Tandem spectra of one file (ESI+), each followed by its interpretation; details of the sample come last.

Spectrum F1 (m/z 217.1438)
[203.1276 50 C10H19O4+ (loss of CH2); 157.1222 9 C9H17O2+ (piece *CCCCCCCC(=O)OC); 153.0909 20 C9H13O2+ (loss of C2H8O2); 135.0803 24 C9H11O+ (loss of C2H10O3); 125.0960 100 C8H13O+ (loss of C3H8O3); 107.0855 30 C8H11+; 97.1012 71 C7H13+; 93.0699 7 C7H9+; 83.0856 17 C6H11+; 81.0700 6 C6H9+; 79.0544 8 C6H7+]
Which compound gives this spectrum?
[M+H]+ of C11H20O4, probably Dimethyl azelate, COC(=O)CCCCCCCC(=O)OC. Likely class: Fatty Acyls. Observed at 556 s.
Chance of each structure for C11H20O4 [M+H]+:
Dimethyl azelate, COC(=O)CCCCCCCC(=O)OC (0.71)
10-Methoxy-10-oxodecanoic acid, COC(=O)CCCCCCCCC(=O)O (0.04)
not listed (0.25)

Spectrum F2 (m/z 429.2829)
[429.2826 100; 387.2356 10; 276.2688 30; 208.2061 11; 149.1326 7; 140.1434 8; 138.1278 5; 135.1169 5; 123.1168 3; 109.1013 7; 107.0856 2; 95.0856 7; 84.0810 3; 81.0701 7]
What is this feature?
Ion formula C21H42NaO7+; adduct and structure open. Another ion of the same compound would help confirm this. Observed at 550 s.

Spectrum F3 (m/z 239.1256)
[239.1257 100 C11H20NaO4+ precursor; 207.1018 20; 165.0912 54 C10H13O2+ (loss of CH7NaO2); 163.1119 14 C11H15O+ (loss of H5NaO3); 161.1327 20; 137.0962 20 C9H13O+; 133.1013 16; 123.0805 66; 121.1013 19; 119.0857 14 C9H11+; 113.0598 20 C6H9O2+; 109.1013 22 C8H13+; 107.0856 14 C8H11+; 99.0442 32 C5H7O2+]
Best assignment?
Best ion formula, uncertain: C11H20NaO4+. A better scan would help confirm this. Observed at 556 s.

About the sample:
Source given for the study: environmental samples
Mass spectrometer: Q Exactive
Preparation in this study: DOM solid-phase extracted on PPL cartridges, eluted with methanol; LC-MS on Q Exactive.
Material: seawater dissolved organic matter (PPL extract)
Extract: PPL solid-phase extraction, methanol
Setting: water depth 2 m
Study: DOM - Patagonia Fjord
